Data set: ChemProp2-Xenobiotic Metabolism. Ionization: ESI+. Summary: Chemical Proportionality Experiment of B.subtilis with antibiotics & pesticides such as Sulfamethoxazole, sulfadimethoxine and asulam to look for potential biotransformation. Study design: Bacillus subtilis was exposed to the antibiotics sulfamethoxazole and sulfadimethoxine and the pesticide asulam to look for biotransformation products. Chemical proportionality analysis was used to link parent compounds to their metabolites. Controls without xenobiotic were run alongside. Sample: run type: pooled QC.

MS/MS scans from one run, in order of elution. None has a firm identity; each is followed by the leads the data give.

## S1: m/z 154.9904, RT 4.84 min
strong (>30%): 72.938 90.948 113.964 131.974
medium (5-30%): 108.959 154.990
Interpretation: Likely inorganic or metal-containing ion.

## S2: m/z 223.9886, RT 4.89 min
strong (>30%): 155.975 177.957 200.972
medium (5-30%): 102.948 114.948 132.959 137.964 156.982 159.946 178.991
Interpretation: Likely inorganic or metal-containing ion.

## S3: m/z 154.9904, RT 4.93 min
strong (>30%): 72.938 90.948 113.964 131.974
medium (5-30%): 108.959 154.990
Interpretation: Likely inorganic or metal-containing ion.

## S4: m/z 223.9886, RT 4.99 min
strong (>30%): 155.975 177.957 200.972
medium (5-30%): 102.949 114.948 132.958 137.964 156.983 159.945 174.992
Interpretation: Likely inorganic or metal-containing ion.

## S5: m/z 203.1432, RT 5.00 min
strong (>30%): 110.061 203.143 [C14H19O+ (precursor)]
medium (5-30%): 69.070 [C5H9+] 119.086 [C9H11+ loss of C5H8O] 133.101 [C10H13+ loss of C4H6O] 143.086 [C11H11+ loss of C3H8O] 157.101 [C12H13+ loss of C2H6O] 159.117 [C12H15+ loss of C2H4O] 170.110 [C13H14+•] 185.132 [C14H17+ loss of H2O]
Interpretation: Ion formula C14H19O+; adduct and structure open.

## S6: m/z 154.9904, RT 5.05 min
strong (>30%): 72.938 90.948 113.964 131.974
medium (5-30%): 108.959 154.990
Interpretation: Likely inorganic or metal-containing ion.

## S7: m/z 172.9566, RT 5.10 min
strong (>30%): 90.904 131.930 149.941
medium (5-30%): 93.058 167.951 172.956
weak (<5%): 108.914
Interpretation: Likely inorganic or metal-containing ion.

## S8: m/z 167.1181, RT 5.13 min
strong (>30%): 84.960 139.123 [C8H15N2+ loss of CO] 167.119 [C9H15N2O+ (precursor)]
medium (5-30%): 68.050 [C4H6N+ loss of C5H9NO] 70.066 [C4H8N+ loss of C5H7NO] 102.971 139.087 [C7H11N2O+ loss of C2H4]
weak (<5%): 84.081 93.070 [C7H9+ loss of C2H6N2O] 107.086 [C8H11+ loss of CH4N2O]
Interpretation: Ion formula probably C9H15N2O+.

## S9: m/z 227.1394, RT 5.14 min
strong (>30%): 86.097 [C5H12N+] 90.977 100.113 [C6H14N+]
medium (5-30%): 86.061 [C4H8NO+] 114.055 [C5H8NO2+] 114.092 [C6H12NO+] 181.134 [C10H17N2O+ loss of CH2O2] 209.165 219.130 227.139 [C11H19N2O3+ (precursor)]
Interpretation: C11H19N2O3+; most likely C11H18N2O3 as [M+H]+. No structure assigned. This scan alone may not settle the call.
Candidates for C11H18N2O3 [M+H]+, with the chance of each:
  CC(C)CC1NC(=O)C2C(O)CCN2C1=O 21%
  cyclo(L-Leu-L-4-Hyp), CC(C)CC1NC(=O)C2CC(O)CN2C1=O 13%
  CC(C)CC1N=C(O)C2CCC(O)N2C1=O 4%
  none of these 62%

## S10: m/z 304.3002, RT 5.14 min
strong (>30%): 80.050 [C5H6N+] 304.300 [C21H38N+ (precursor)]
medium (5-30%): 91.055 [C7H7+] 212.237 [C14H30N+ loss of C7H8]
weak (<5%): 57.071 [C4H9+] 58.066 [C3H8N+] 62.939 71.086 [C5H11+] 85.102 [C6H13+] 262.860
Interpretation: Tentatively Benzododecinium, CCCCCCCCCCCC[N+](C)(C)Cc1ccccc1 or a related isomer (C21H38N, [M]+).
Candidates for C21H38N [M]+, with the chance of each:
  Benzododecinium, CCCCCCCCCCCC[N+](C)(C)Cc1ccccc1 69%
  Cetylpyridinium, CCCCCCCCCCCCCCCC[n+]1ccccc1 6%
  none of these 25%

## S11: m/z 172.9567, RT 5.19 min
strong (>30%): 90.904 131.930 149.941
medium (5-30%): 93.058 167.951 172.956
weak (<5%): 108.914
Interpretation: Likely inorganic or metal-containing ion.

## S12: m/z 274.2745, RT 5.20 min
strong (>30%): 274.274 [C16H36NO2+ (precursor)]
medium (5-30%): 57.070 [C4H9+] 88.076 [C4H10NO+] 106.086 [C4H12NO2+] 200.107 256.263
weak (<5%): 70.066 [C4H8N+] 71.086 [C5H11+] 222.131 230.118
Interpretation: Tentatively Lauryldiethanolamine, CCCCCCCCCCCCN(CCO)CCO or a related isomer (C16H35NO2, [M+H]+).
Candidates, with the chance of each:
  Lauryldiethanolamine, CCCCCCCCCCCCN(CCO)CCO as [M+H]+ 61%
  Palmitic acid, CCCCCCCCCCCCCCCC(=O)O as [M+NH4]+ 31%
  none of these 8%

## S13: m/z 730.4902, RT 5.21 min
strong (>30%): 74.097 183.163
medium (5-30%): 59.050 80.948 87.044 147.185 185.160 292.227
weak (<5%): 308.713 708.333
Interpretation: Fragments with one fitting formula: 87.044 C4H7O2+, 59.050 C3H7O+.

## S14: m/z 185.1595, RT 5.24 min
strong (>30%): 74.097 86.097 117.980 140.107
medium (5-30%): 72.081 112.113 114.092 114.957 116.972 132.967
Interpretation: No confident match or formula.

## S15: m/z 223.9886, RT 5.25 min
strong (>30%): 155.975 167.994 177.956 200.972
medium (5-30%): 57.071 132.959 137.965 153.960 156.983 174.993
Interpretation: Likely inorganic or metal-containing ion.

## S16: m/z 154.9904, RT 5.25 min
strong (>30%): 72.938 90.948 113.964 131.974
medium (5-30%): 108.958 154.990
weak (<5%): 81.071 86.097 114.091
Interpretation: Likely inorganic or metal-containing ion.

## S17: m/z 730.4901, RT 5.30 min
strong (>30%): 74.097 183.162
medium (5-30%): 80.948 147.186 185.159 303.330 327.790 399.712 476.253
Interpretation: Formula candidates: C42H68NO9+ (47% of fragment height). Fragments with one fitting formula: 74.097 C4H12N+.

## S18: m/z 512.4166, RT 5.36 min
strong (>30%): 74.097 89.060 [C4H9O2+] 133.086 [C6H13O3+]
medium (5-30%): 57.071 [C4H9+] 69.100 71.086 [C5H11+] 85.102 [C6H13+] 183.162 303.329 362.328 [C20H44NO4+]
Interpretation: Ion formula probably C26H58NO8+. Likely class: Organooxygen compounds.

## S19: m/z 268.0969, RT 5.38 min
strong (>30%): 268.097 [C16H14NO3+ (precursor)]
medium (5-30%): 184.113 [C13H14N+ loss of C3O3] 212.107 [C14H14NO+ loss of C2O2]
weak (<5%): 67.023 74.097 80.948 96.904 198.846 235.880
Interpretation: Ion formula C16H14NO3+; adduct and structure open. Likely class: Coumarins and derivatives.
Candidates, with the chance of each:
  Coumarin 343, O=C(O)c1cc2cc3c4c(c2oc1=O)CCCN4CCC3 as [M+H-H2O]+ 30%
  Cc1cc(=O)oc2c1c(=O)n1c3c(cccc23)CCC1 as [M+H]+ 4%
  none of these 66%

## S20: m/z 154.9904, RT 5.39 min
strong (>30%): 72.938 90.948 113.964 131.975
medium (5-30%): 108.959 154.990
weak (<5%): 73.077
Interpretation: Likely inorganic or metal-containing ion.

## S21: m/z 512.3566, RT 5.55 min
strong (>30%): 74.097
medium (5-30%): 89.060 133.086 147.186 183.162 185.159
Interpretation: Formula candidates: C26H51NNaO7+ (70% of fragment height). Fragments with one fitting formula: 133.086 C6H13O3+, 89.060 C4H9O2+, 74.097 C4H12N+.

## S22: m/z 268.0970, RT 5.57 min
strong (>30%): 268.097 [C16H14NO3+ (precursor)]
medium (5-30%): 184.112 [C13H14N+ loss of C3O3] 212.107 [C14H14NO+ loss of C2O2]
weak (<5%): 74.097 150.885 203.970
Interpretation: Ion formula probably C16H14NO3+. Likely class: Coumarins and derivatives.
Candidates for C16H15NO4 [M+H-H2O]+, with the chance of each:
  Coumarin 343, O=C(O)c1cc2cc3c4c(c2oc1=O)CCCN4CCC3 30%
  none of these 70%

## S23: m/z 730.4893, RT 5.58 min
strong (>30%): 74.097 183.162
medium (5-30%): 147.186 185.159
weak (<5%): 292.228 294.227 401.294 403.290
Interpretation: Formula candidates: C42H68NO9+ (64% of fragment height). Top candidate: [M+H]+ of C42H67NO9. If C42H68NO9+: fragments: 292.228 C18H30NO2+, 74.097 C4H12N+.

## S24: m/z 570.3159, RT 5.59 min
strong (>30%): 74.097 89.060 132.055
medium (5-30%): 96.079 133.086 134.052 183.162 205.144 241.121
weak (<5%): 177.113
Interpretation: Formula candidates: C27H50NNaO8P+ (78% of fragment height). Fragments with one fitting formula: 133.086 C6H13O3+, 89.060 C4H9O2+, 74.097 C4H12N+. Possible markers: 133.086 (polyethylene glycol unit), 89.060 (polyethylene glycol unit).

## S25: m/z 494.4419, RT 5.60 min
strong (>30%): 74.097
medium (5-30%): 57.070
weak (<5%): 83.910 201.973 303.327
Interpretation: Fragments with one fitting formula: 74.097 C4H12N+, 57.070 C4H9+.

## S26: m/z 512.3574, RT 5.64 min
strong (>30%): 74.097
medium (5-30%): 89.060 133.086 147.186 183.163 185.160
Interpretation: Fragments with one fitting formula: 133.086 C6H13O3+, 89.060 C4H9O2+.

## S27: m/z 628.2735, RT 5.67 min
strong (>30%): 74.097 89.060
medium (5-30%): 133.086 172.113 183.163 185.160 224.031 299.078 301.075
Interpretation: Fragments with one fitting formula: 133.086 C6H13O3+, 89.060 C4H9O2+, 74.097 C4H12N+. Possible markers: 133.086 (polyethylene glycol unit), 89.060 (polyethylene glycol unit).

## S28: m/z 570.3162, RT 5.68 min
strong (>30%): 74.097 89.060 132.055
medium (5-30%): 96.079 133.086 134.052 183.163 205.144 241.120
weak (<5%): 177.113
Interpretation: Fragments with one fitting formula: 133.086 C6H13O3+, 89.060 C4H9O2+. Possible markers: 133.086 (polyethylene glycol unit), 89.060 (polyethylene glycol unit).

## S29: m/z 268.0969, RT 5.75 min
strong (>30%): 268.097 [C16H14NO3+ (precursor)]
medium (5-30%): 74.097 184.112 [C13H14N+ loss of C3O3] 212.107 [C14H14NO+ loss of C2O2] 217.987
weak (<5%): 230.171
Interpretation: Ion formula probably C16H14NO3+.
Candidates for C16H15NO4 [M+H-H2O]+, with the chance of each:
  Coumarin 343, O=C(O)c1cc2cc3c4c(c2oc1=O)CCCN4CCC3 30%
  none of these 70%

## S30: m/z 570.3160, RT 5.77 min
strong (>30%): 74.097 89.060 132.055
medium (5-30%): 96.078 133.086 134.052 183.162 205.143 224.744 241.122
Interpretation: Fragments with one fitting formula: 133.086 C6H13O3+, 89.060 C4H9O2+. Possible markers: 133.086 (polyethylene glycol unit), 89.060 (polyethylene glycol unit).
